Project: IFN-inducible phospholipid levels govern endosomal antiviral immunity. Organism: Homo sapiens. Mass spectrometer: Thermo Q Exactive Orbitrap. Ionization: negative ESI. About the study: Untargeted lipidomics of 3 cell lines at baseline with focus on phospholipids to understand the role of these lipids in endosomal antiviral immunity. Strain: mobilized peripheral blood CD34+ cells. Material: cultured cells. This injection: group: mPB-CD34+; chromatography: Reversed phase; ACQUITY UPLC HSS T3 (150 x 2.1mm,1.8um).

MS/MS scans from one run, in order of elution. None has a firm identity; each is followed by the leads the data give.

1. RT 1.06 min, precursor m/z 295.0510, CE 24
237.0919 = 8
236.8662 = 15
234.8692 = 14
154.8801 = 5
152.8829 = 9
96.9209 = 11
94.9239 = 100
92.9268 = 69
Reads as inorganic or metal-containing ion. Confidence 0.80. The spectrum may be mixed.

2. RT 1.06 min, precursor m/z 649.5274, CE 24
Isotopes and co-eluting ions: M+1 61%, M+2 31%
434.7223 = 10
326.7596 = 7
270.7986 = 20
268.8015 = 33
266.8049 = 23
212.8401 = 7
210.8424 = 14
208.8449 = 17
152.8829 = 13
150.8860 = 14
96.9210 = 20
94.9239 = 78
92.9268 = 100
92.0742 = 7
Reads as inorganic or metal-containing ion. Confidence 0.80.

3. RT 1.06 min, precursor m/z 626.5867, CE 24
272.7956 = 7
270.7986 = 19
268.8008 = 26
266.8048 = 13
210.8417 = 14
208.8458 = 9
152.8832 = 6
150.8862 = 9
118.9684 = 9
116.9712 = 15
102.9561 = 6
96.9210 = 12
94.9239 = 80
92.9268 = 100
Reads as inorganic or metal-containing ion. Confidence 0.65. The spectrum may be mixed.

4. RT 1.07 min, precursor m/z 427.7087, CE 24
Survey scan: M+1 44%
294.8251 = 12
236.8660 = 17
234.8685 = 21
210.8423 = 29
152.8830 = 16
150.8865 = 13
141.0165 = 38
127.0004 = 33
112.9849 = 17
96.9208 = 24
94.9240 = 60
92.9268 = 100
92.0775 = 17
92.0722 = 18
Reads as inorganic or metal-containing ion. Confidence 0.65.

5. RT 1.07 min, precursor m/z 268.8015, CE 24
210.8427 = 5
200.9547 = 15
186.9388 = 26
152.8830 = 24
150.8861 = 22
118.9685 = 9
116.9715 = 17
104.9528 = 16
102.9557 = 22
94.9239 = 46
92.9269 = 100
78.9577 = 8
Reads as inorganic or metal-containing ion. Confidence 0.80.

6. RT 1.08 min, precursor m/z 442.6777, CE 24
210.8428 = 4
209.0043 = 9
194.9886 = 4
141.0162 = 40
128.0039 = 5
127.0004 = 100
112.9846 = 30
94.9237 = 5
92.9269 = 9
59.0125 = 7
Reads as inorganic or metal-containing ion. This scan alone may not settle the call. Confidence 0.77. The spectrum may be mixed.

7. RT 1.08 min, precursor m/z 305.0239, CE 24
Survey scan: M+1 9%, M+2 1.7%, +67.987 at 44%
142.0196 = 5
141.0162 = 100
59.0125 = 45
Reads as salt cluster ion (C8H12O8Na3-). Confidence 0.96.

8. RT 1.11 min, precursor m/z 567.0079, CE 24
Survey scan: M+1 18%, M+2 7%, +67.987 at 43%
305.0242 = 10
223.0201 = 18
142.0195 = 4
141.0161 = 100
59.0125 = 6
Reads as salt cluster ion (C12H21O16PNa5-). Confidence 0.65.

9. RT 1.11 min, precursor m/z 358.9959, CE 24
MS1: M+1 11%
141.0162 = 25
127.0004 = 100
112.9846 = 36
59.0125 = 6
Reads as salt cluster ion (C8H9O8F3Na3-). Confidence 0.96.

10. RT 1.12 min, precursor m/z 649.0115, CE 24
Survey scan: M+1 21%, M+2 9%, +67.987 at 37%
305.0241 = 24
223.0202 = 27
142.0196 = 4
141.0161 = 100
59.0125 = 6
Reads as salt cluster ion (C14H24O18PNa6-). Confidence 0.87.

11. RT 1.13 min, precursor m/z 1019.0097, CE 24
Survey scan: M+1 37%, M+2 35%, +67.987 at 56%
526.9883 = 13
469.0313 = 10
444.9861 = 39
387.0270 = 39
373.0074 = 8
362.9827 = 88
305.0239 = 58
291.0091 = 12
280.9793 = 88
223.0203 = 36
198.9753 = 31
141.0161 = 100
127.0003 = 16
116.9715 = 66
Reads as salt cluster ion (C24H36O24ClNa12-). Confidence 0.72.

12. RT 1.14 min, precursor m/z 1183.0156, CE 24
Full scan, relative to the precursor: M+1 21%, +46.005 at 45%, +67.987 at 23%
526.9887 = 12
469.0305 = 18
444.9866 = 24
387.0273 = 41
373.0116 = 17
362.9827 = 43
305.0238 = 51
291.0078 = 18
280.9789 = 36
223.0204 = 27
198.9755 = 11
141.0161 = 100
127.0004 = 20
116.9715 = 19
Reads as salt cluster ion (C28H42O28ClNa14-). Confidence 0.75.

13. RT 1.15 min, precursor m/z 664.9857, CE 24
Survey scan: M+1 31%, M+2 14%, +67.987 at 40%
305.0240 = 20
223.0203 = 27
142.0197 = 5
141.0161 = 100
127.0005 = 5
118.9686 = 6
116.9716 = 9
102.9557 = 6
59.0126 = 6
Reads as salt cluster ion (C16H24O16Na5K2-). Confidence 0.86.

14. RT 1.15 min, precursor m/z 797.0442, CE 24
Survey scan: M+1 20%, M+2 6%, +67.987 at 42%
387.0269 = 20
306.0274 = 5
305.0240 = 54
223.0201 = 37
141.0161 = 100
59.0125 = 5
Reads as salt cluster ion (C20H30O20Na9-). Confidence 0.54.

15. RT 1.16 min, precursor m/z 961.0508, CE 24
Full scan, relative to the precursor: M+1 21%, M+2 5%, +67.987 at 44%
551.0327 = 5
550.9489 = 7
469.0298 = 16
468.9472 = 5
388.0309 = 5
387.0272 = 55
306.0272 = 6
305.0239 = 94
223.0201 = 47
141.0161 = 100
Reads as salt cluster ion (C24H36O24Na11-). Confidence 0.62.

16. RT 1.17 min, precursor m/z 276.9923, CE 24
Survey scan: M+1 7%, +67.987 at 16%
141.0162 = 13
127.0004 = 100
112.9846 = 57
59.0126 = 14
Reads as magnesium adduct ion (MgC15H6O2Cl-). Confidence 0.59.

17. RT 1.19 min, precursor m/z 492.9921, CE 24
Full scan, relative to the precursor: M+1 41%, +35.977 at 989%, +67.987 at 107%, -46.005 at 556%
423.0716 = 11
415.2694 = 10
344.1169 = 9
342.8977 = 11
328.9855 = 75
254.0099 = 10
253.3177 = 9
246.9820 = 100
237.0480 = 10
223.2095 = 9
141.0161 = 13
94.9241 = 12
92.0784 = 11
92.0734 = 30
Reads as inorganic or metal-containing ion. Confidence 0.80.

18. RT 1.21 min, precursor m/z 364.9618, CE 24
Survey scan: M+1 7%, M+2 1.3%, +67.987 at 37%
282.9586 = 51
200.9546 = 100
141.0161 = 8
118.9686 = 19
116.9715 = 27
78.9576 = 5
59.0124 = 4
Reads as inorganic or metal-containing ion. Confidence 0.80.

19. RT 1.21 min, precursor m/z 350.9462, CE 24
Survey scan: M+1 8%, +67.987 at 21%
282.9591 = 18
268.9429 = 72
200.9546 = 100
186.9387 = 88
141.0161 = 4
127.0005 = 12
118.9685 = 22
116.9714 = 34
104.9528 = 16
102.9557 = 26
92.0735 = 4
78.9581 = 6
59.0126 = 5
Reads as inorganic or metal-containing ion. Confidence 0.80.

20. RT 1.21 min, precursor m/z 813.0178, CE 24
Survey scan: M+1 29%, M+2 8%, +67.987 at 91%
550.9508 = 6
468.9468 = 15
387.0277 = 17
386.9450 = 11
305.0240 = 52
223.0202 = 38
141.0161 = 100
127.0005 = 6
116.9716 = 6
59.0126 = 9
Reads as salt cluster ion (C18H30O22PNa8-). Confidence 0.53.

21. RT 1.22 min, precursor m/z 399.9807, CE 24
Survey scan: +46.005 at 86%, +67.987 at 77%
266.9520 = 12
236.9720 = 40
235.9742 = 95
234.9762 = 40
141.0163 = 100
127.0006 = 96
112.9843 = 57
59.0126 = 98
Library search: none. No formula scored well.

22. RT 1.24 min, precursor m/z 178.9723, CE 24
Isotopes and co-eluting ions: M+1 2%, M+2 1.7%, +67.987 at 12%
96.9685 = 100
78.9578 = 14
Reads as salt cluster ion (C2H5O6PNa-). Confidence 0.96.

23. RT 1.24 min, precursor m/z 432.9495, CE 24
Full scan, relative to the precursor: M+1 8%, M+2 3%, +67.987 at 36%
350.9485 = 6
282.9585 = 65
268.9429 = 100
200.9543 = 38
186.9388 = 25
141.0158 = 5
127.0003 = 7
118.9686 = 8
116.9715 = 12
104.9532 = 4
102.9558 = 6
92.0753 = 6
Reads as inorganic or metal-containing ion. Confidence 0.80.

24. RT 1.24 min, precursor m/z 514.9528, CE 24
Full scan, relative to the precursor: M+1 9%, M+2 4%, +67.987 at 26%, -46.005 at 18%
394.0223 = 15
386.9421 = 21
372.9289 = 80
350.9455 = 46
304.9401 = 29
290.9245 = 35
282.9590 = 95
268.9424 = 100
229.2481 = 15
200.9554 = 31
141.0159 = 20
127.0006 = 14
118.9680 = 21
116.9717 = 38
Reads as inorganic or metal-containing ion. Confidence 0.80.

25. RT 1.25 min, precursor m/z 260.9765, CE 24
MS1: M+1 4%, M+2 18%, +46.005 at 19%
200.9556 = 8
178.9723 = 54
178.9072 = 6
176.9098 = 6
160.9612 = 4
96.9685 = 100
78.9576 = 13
Reads as inorganic or metal-containing ion. Confidence 0.80.

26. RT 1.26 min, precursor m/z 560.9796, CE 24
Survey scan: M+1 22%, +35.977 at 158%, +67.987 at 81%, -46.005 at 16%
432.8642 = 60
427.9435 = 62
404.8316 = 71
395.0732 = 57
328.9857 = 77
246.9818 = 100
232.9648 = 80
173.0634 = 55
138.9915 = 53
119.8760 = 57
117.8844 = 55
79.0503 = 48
Reads as inorganic or metal-containing ion. Confidence 0.65.

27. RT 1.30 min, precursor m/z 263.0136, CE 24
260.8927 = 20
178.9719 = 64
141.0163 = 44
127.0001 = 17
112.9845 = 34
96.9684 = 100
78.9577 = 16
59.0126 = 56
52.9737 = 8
Reads as inorganic or metal-containing ion. Confidence 0.65. The spectrum may be mixed.

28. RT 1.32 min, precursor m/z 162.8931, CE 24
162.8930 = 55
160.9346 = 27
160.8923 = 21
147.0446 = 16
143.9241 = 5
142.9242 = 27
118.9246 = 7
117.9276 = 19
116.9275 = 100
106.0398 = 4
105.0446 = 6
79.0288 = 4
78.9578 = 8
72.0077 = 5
Reads as inorganic or metal-containing ion. Confidence 0.80.

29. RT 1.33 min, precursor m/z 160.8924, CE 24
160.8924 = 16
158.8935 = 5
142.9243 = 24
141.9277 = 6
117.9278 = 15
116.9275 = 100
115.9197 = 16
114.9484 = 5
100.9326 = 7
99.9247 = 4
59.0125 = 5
Reads as inorganic or metal-containing ion. Confidence 0.80. The spectrum may be mixed.
